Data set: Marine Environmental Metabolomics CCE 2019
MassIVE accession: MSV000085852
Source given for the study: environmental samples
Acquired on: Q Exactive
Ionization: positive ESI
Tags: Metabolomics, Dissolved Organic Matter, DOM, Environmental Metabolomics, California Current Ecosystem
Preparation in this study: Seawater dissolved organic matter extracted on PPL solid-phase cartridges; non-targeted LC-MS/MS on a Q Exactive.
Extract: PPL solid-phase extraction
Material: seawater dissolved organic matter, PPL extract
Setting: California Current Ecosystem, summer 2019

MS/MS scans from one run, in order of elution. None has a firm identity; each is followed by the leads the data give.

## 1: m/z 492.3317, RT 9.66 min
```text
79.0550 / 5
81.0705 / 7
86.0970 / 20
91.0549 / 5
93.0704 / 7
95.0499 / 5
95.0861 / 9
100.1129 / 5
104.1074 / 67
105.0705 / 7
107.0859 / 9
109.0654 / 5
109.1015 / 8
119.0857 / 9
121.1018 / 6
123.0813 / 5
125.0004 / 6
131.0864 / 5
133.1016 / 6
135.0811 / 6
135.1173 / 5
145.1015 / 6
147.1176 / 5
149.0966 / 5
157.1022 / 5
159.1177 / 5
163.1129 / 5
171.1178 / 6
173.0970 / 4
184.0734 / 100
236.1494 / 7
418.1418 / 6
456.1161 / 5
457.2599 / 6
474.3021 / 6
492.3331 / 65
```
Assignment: By mass alone: 119.0857 C9H11+, 107.0859 C8H11+, 104.1074 C5H14NO+, 95.0861 C7H11+, 86.0970 C5H12N+. Ranked ion formulas (unconfirmed): C28H46NO6+, score 0.85.

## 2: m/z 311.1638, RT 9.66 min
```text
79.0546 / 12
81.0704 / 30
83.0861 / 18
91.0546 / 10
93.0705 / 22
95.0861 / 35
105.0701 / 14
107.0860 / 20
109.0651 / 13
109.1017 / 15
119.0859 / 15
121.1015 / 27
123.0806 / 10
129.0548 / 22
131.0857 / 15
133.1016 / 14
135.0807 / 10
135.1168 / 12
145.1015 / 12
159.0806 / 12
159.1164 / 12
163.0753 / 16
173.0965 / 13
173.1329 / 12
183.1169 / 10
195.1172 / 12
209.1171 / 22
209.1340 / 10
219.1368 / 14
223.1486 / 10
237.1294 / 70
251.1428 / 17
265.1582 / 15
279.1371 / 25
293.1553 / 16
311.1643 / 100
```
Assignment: Mass differences fit H2O to 293.1553, CH2O2 to 265.1582, C2H4O2 to 251.1428. The ion is C20H23O3+.
Structure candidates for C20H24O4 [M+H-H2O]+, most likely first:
  Crocetin, CC(C=CC=C(C)C(=O)O)=CC=CC=C(C)C=CC=C(C)C(=O)O 13%
  none of these 87%

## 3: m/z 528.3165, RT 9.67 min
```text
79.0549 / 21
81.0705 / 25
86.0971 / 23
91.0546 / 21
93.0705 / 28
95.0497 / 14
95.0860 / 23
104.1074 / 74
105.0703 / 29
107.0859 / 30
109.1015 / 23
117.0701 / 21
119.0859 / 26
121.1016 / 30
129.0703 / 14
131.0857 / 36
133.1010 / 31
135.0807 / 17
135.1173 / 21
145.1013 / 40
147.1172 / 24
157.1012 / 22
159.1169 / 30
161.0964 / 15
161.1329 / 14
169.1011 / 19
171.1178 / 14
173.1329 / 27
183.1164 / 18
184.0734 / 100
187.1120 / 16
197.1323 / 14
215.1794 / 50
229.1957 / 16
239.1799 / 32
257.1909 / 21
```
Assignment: By mass alone: 159.1169 C12H15+, 131.0857 C10H11+, 121.1016 C9H13+, 107.0859 C8H11+, 104.1074 C5H14NO+.

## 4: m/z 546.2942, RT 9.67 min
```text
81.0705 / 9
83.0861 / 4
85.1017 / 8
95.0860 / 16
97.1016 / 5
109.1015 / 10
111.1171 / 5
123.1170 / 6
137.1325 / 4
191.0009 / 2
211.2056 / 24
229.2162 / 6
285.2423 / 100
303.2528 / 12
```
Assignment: A weak lead: SQMG 14:0, C23H44O11S, [M+NH4]+.

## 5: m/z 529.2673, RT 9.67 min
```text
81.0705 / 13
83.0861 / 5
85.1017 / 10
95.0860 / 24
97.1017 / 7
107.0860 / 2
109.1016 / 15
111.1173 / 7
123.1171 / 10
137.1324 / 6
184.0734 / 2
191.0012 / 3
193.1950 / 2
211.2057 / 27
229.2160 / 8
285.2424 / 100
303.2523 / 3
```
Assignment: Likely the lipid SQMG 14:0 (C23H44O11S, [M+H]+).

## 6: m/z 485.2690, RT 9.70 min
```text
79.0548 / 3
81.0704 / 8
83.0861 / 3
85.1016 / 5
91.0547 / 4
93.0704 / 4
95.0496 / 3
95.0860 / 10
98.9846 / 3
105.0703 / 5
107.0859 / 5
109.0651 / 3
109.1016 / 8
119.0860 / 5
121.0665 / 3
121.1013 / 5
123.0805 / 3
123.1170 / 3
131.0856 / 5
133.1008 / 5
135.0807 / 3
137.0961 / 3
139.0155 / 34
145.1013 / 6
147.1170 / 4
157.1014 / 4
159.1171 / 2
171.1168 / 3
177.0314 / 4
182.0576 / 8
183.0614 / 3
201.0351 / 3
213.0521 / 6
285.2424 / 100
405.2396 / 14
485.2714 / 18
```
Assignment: By mass alone: 131.0856 C10H11+, 119.0860 C9H11+, 109.1016 C8H13+, 95.0860 C7H11+, 81.0704 C6H9+.

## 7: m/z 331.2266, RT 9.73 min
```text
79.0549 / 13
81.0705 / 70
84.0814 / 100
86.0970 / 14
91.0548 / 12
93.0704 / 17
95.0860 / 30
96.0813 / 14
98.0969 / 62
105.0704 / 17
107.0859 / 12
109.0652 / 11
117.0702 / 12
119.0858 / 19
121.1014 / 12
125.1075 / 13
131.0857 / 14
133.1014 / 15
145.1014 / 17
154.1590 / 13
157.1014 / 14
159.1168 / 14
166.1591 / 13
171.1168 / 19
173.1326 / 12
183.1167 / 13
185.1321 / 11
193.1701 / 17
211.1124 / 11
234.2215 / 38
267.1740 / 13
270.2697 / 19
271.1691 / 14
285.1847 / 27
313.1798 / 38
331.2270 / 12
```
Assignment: Mass differences fit C2H6O to 285.1847. By mass alone: 119.0858 C9H11+, 98.0969 C6H12N+, 95.0860 C7H11+, 84.0814 C5H10N+, 81.0705 C6H9+.

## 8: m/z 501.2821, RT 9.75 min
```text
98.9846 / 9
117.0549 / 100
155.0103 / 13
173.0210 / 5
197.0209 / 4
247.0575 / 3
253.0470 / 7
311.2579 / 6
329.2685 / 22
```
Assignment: A weak lead: LPG 16:0;O, C22H45O10P, [M+H]+.

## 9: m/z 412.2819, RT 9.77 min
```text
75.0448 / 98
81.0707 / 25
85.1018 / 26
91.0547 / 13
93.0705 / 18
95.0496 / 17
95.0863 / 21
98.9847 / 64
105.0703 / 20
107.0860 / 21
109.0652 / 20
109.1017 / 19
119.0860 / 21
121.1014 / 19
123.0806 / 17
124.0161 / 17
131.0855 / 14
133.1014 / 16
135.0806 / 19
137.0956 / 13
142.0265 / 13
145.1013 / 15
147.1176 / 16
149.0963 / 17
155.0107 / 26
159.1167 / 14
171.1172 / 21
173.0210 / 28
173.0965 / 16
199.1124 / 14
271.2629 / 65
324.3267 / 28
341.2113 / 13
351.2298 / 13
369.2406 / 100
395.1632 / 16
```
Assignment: Mass differences fit C2H8NO4P to 271.2629. A weak lead: LPE O-14:0, C19H42NO6P, [M+H]+.

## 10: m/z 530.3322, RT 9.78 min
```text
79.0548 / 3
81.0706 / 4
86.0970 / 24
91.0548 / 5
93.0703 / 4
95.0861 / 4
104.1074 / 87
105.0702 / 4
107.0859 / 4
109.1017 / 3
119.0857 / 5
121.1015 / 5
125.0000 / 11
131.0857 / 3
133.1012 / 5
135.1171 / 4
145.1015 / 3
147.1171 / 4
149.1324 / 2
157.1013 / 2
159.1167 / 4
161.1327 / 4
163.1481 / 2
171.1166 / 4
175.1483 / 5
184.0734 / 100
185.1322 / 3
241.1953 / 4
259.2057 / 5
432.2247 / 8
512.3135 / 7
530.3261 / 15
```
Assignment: By mass alone: 104.1074 C5H14NO+, 86.0970 C5H12N+.

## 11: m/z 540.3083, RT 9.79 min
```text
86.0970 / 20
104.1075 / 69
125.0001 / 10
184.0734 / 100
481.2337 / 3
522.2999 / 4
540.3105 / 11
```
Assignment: Best ion formula, uncertain: C26H48NNaO7P+.

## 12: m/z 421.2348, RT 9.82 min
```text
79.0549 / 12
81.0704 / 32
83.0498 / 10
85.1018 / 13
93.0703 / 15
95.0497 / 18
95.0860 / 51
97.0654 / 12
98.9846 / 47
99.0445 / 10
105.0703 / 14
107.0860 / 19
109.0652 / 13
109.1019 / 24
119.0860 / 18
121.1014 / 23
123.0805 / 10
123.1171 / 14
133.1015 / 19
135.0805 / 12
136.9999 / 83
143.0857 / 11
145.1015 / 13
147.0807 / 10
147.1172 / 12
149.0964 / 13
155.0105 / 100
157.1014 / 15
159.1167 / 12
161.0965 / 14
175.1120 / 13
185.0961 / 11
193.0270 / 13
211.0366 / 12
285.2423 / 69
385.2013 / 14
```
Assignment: By mass alone: 121.1014 C9H13+, 109.1019 C8H13+, 107.0860 C8H11+, 95.0860 C7H11+, 81.0704 C6H9+. Ranked ion formulas (unconfirmed): C20H38O7P+, score 0.31.

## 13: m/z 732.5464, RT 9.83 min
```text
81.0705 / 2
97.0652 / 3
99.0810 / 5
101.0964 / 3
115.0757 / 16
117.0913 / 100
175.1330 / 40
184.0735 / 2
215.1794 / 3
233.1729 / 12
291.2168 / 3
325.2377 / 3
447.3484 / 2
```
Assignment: Likely PPG (12), CC(O)COC(C)COC(C)COC(C)COC(C)COC(C)COC(C)COC(C)COC(C)COC(C)COC(C)COC(C)CO (C36H74O13, [M+NH4]+).
Structure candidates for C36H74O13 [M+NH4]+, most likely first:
  PPG (12), CC(O)COC(C)COC(C)COC(C)COC(C)COC(C)COC(C)COC(C)COC(C)COC(C)COC(C)COC(C)CO 89%
  none of these 11%

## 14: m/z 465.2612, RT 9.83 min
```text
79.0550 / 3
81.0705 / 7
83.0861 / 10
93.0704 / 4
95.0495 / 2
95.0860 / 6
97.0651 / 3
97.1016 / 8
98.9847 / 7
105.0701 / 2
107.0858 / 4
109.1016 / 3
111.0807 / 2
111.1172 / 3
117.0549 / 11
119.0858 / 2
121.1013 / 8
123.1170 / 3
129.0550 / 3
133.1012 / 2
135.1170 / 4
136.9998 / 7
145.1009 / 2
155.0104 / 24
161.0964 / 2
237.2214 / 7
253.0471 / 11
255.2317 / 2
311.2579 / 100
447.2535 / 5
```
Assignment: Best ion formula, uncertain: C22H42O8P+.

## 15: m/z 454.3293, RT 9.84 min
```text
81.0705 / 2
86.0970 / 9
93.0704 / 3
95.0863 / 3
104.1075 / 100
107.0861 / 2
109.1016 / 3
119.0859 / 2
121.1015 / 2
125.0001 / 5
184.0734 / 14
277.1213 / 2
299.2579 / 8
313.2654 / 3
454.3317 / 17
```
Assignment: Likely the lipid LPC O-14:0 (C22H48NO6P, [M+H]+).

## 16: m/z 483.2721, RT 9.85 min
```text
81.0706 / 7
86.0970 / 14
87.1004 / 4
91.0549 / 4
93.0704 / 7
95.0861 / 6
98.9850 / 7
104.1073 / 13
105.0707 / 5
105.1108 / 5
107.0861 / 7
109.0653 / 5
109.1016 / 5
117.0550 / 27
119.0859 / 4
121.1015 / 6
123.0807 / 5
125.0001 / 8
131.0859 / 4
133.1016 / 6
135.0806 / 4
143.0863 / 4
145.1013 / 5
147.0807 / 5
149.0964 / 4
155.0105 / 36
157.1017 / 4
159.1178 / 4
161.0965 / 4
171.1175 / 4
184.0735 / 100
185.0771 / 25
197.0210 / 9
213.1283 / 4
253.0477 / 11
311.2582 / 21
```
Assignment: By mass alone: 117.0550 C5H9O3+, 107.0861 C8H11+, 104.1073 C5H14NO+, 86.0970 C5H12N+, 81.0706 C6H9+.
